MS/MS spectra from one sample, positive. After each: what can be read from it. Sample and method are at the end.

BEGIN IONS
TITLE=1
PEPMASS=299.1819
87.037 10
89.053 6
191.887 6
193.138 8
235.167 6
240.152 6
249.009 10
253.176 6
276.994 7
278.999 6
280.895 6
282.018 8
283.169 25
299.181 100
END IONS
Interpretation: Precursor loses CH2O2 to 253.176, CH2O2 + H2O to 235.167. RT = 430 s

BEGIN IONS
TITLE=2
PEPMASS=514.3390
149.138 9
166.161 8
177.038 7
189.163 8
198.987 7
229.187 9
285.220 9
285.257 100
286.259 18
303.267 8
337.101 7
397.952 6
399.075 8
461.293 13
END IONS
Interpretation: Likely formula C27H44O8 ([M+NH4]+, ion C27H48NO8+). Confidence 0.84. RT = 215 s.
Structure candidates for C27H44O8 [M+NH4]+, most likely first: Pregnanediol glucuronide, CC(O)C1CCC2C3CCC4CC(OC5OC(C(=O)O)C(O)C(O)C5O)CCC4(C)C3CCC12C (46%); CC1CC2CC(OC3OC(C(=O)O)C(O)C(O)C3O)CCC2(C)C2CCC3(C)C(CCC3(C)O)C12 (7%); CC(O)C1CCC2C3CCC4CC(OC5C(O)OC(C(=O)O)C(O)C5O)CCC4(C)C3CCC12C (7%); none of these (40%)
Fragment ions: 177.038 = C6H9O6+; 189.163 = C14H21+; 285.257 = C21H33+; 303.267 = C21H35O+; 461.293 = C27H41O6+ (loss of 2 H2O + NH3)

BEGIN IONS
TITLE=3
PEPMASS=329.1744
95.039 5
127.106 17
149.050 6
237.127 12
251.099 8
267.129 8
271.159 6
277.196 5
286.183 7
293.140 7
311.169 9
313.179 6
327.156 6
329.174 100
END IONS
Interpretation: Best ion formula, uncertain: C20H25O4+. May be an in-source fragment. RT = 178 s

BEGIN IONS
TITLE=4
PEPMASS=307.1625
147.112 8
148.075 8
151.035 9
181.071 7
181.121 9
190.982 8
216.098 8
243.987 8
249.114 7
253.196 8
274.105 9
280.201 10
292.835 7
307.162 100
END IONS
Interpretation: Ion formula C14H24N2NaO4+; adduct and structure open. Another ion of the same compound would help confirm this. RT = 185 s

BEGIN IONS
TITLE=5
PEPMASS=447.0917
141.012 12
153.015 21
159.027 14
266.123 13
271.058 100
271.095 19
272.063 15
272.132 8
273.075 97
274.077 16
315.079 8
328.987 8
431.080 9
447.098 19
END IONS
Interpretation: Best ion formula, uncertain: C21H19O11+. Class: Flavonoids. Confidence 0.87. RT = 166 s.
Structure candidates for C21H18O11 [M+H]+, most likely first: O=C(O)C1OC(Oc2ccc(-c3coc4cc(O)cc(O)c4c3=O)cc2)C(O)C(O)C1O (7%); O=C(Oc1cc(O)c2c(=O)c(-c3ccc(O)cc3)coc2c1)C1OC(O)C(O)C(O)C1O (4%); none of these (89%)
Fragment ions: 159.027 = C6H7O5+; 271.058 = C15H11O5+ (loss of C6H8O6); 271.095 = C16H15O4+ (loss of C5H4O7); 273.075 = C15H13O5+ (loss of C6H6O6)

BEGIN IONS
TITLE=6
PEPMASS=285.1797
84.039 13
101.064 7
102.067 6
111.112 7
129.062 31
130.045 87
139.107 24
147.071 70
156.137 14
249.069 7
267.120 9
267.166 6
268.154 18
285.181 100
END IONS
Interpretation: Likely formula C14H24N2O4 ([M+H]+, ion C14H25N2O4+). Some main peaks are unassigned, so the spectrum may be mixed. RT = 185 s

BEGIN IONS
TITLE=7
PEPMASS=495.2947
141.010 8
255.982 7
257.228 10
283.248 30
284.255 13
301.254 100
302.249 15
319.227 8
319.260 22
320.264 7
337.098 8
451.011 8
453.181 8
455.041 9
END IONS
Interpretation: Best ion formula, uncertain: C27H43O8+. Confidence 0.55. RT = 221 s.
Fragment ions: 257.228 = C19H29+; 301.254 = C21H33O+ (loss of C6H10O7); 319.227 = C20H31O3+ (loss of C7H12O5); 319.260 = C21H35O2+ (loss of C6H8O6)

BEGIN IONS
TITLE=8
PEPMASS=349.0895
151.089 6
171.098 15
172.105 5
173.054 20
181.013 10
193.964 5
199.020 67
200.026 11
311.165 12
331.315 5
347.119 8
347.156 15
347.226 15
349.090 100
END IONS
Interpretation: Best ion formula, uncertain: C15H18NaO8+. RT = 162 s

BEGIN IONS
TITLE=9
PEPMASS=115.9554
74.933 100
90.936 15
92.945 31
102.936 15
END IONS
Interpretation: Likely inorganic or metal-containing ion. Confidence 0.80. RT = 360 s

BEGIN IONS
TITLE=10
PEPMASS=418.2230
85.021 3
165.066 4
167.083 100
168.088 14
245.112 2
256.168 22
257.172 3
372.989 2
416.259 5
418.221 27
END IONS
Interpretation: Best ion formula, uncertain: C23H32NO6+. A better scan would help confirm this. Some main peaks are unassigned, so the spectrum may be mixed. RT = 176 s

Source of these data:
Source: Homo sapiens
Acquired on: maXis
Sample: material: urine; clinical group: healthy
Title: DrugMetabolism
